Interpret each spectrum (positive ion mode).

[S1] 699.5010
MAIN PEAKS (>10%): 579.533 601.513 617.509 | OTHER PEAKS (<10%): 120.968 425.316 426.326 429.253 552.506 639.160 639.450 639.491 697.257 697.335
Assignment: Reads as inorganic or metal-containing ion. Estimated probability 0.80. Eluted at 8.0 min.

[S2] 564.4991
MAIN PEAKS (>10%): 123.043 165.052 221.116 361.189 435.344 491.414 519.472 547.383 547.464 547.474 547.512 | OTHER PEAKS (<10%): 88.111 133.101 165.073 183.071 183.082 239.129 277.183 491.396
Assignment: Best ion formula, uncertain: C35H66NO4+. A better scan would help confirm this. Eluted at 8.3 min.

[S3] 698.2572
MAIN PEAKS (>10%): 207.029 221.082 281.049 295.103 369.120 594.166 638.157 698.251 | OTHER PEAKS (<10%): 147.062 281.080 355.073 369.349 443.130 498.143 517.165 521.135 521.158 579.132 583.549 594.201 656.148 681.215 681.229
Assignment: Reads as siloxane background ion. A better scan would help confirm this. Estimated probability 0.88. Eluted at 8.8 min.

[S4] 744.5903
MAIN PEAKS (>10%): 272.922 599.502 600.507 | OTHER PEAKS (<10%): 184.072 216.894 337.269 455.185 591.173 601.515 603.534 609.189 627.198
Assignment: Formula candidates: C42H83NO7P+, score 0.36. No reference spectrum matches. Eluted at 9.0 min.

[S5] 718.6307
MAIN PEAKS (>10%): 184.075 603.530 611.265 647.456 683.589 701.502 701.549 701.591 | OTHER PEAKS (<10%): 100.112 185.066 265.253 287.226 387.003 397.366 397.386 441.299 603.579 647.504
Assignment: Best ion formula, uncertain: C43H85NNaO5+. This ion alone may not settle the call. Eluted at 9.0 min.

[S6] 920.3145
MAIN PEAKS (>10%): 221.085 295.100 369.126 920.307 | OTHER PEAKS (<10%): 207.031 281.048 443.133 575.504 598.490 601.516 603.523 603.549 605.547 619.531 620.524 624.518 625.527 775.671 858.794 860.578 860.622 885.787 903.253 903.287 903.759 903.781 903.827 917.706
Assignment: Reads as siloxane background ion. A better scan would help confirm this. Estimated probability 0.91. Eluted at 9.8 min.

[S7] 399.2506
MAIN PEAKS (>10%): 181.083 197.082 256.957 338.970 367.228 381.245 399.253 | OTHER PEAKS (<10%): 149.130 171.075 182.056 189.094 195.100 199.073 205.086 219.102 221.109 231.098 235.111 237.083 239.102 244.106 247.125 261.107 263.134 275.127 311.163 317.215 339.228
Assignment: Best ion formula, uncertain: C18H40O7P+. A better scan would help confirm this. Eluted at 10.0 min.

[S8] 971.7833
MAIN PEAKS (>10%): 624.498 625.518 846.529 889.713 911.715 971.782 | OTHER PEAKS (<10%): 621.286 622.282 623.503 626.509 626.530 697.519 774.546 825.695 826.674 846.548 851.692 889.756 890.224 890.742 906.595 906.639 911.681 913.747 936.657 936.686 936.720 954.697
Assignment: Best ion formula, uncertain: C63H104NO6+. What was isolated is the M+1 isotope of that ion. Estimated probability 0.85. Eluted at 10.2 min.

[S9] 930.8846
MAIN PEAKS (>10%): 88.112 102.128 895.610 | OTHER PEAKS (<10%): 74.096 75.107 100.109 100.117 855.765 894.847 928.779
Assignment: Low-mass fragments fit 102.128 C6H16N+, 88.112 C5H14N+, 74.096 C4H12N+. No formula scored well. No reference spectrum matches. Eluted at 10.3 min.

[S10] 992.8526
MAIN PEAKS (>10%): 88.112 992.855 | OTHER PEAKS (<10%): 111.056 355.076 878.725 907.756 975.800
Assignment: Low-mass fragments fit 111.056 C5H7N2O+, 88.112 C5H14N+. No formula scored well. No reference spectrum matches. Eluted at 10.3 min.

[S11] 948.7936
MAIN PEAKS (>10%): 603.533 [C39H71O4+] 948.802 [C61H106NO6+ precursor] | OTHER PEAKS (<10%): 88.113 89.116 116.143 311.236 [C22H31O+] 575.520 577.517 [C37H69O4+] 579.516 601.516 [C39H69O4+] 605.544 627.515 627.545 [C45H71O+] 647.424 647.462 647.510 [C39H69NO6+•] 649.455 649.511 651.530 [C43H71O4+] 675.473 675.583 675.605 [C47H79O2+] 879.734 [C56H97NO6+•] 880.746 [C57H100O6+•] 931.746 931.772 [C61H103O6+ (NH3 lost)] 931.826 945.841
Assignment: Best ion formula, uncertain: C61H106NO6+. A better scan would help confirm this. Estimated probability 0.78. Eluted at 10.4 min.

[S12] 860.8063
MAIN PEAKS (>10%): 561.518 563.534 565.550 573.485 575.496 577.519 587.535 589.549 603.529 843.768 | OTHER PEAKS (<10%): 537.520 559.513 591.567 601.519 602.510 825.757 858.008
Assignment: Best ion formula, uncertain: C55H106NO5+. This ion alone may not settle the call. Eluted at 10.9 min.

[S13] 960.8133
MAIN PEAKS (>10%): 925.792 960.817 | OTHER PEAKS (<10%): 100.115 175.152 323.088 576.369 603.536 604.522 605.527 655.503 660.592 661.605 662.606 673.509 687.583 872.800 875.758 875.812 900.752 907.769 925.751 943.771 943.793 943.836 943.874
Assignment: Best ion formula, uncertain: C57H111NNaO8+. This ion alone may not settle the call. Eluted at 10.9 min.

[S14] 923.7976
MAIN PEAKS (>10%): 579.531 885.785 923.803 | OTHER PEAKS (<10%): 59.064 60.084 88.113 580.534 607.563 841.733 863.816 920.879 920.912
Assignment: Best ion formula, uncertain: C58H108NaO6+. Eluted at 11.0 min.

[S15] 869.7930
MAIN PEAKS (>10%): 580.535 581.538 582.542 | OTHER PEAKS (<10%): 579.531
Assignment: Composition C55H106NaO5+; not identified further. This ion alone may not settle the call. Eluted at 11.3 min.

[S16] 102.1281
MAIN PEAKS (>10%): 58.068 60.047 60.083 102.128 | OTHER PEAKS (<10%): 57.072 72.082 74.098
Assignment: Best ion formula, uncertain: C6H16N+. Eluted at 11.3 min.

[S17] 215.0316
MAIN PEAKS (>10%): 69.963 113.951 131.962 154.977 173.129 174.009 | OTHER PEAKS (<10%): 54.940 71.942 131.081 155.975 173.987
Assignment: Reads as inorganic or metal-containing ion. Estimated probability 0.80. Eluted at 12.7 min.

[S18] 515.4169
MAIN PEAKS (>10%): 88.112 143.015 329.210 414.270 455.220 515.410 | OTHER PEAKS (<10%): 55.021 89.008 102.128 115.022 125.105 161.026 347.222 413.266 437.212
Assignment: Low-mass fragments fit 102.128 C6H16N+, 88.112 C5H14N+. No formula scored well. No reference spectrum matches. Eluted at 13.7 min.

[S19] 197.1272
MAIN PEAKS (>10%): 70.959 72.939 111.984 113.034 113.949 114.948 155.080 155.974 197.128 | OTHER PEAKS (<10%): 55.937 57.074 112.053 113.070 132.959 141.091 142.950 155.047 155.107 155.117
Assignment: Best ion formula, uncertain: C10H17N2O2+. This spectrum alone may not be enough to confirm it. Eluted at 14.0 min.

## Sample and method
Sample origin: Homo sapiens
Study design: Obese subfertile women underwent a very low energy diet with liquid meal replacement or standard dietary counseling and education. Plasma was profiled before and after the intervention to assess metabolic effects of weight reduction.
Material: plasma
Data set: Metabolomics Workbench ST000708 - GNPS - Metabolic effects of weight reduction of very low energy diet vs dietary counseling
